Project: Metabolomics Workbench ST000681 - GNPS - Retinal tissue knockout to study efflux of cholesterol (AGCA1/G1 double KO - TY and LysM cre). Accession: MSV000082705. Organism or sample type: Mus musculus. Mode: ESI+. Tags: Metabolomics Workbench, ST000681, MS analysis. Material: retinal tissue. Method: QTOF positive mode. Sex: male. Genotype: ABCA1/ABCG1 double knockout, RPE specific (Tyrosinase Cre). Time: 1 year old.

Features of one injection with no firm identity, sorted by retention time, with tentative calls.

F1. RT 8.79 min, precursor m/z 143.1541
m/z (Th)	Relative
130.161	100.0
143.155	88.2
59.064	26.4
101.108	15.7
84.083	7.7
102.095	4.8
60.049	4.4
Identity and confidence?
Ion formula probably C8H19N2+. This scan alone may not settle the call.

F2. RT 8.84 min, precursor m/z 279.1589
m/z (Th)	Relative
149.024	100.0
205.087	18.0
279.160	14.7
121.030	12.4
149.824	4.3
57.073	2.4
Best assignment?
Likely Dibutyl phthalate, CCCCOC(=O)c1ccccc1C(=O)OCCCC or a close isomer (C16H22O4, [M+H]+). Class: Benzene and substituted derivatives.
Ranked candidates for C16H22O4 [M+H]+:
Dibutyl phthalate, CCCCOC(=O)c1ccccc1C(=O)OCCCC, p=75%
Diisobutyl phthalate, CC(C)COC(=O)c1ccccc1C(=O)OCC(C)C, p=7%
none of these, p=18%
Assigned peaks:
m/z 279.160 C16H23O4+ (precursor)
m/z 205.087 C12H13O3+
m/z 149.024 C8H5O3+

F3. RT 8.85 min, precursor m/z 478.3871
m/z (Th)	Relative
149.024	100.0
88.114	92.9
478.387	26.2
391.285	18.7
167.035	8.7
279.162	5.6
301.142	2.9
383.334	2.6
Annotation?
Ion formula probably C29H52NO4+.
Assigned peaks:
m/z 478.387 C29H52NO4+ (precursor)
m/z 391.285 C24H39O4+
m/z 167.035 C8H7O4+
m/z 149.024 C8H5O3+

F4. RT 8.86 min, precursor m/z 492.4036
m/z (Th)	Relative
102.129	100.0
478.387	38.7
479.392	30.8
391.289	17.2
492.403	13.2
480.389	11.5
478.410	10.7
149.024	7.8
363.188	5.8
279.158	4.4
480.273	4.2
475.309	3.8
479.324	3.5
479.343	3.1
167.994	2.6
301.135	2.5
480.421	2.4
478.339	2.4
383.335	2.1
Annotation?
Ion formula probably C30H54NO4+. This scan alone may not settle the call.
Ranked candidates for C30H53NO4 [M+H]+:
CCCCCCNC(=O)CCC(C)C1CCC2C3C(O)CC4CC(O)CCC4(C)C3CC(O)C12C, p=11%
CCCCCCNC(=O)CCC(C)C1CCC2C3C(O)C(O)C4CC(O)CCC4(C)C3CCC12C (in silico), p=3%
none of these, p=86%
Assigned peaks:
m/z 492.403 C30H54NO4+ (precursor)
m/z 478.387 C29H52NO4+
m/z 279.158 C16H23O4+
m/z 149.024 C8H5O3+
m/z 102.129 C6H16N+

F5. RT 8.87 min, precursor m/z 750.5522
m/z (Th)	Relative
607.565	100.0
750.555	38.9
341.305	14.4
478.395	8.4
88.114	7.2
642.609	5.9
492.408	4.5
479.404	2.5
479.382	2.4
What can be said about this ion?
Tentative formulas, best first: C40H82NO7P2+ (score 0.13, explains 92%).

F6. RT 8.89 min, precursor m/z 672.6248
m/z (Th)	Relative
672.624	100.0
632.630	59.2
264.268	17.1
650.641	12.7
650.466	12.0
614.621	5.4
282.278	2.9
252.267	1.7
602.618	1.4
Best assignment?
Likely formula C42H83NO3 ([M+Na]+, ion C42H83NNaO3+). Class: Sphingolipids.
Assigned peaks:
m/z 672.624 C42H83NNaO3+ (precursor)
m/z 282.278 C18H36NO+

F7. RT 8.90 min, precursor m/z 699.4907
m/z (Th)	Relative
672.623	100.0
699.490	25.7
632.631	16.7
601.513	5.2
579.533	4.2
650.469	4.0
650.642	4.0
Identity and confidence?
Ion formula probably C37H73NaO8P+. This scan alone may not settle the call. Much of the strong signal is not assigned to this ion.

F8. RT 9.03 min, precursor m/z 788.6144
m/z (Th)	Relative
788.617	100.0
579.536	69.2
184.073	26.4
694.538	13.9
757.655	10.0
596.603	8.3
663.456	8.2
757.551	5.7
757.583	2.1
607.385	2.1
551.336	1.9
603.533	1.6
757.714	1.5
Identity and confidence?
Likely the lipid PC 36:1 (C44H86NO8P, [M+H]+).
Assigned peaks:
m/z 788.617 C44H87NO8P+ (precursor)
m/z 694.538 C37H77NO8P+
m/z 579.536 C37H71O4+
m/z 184.073 C5H15NO4P+
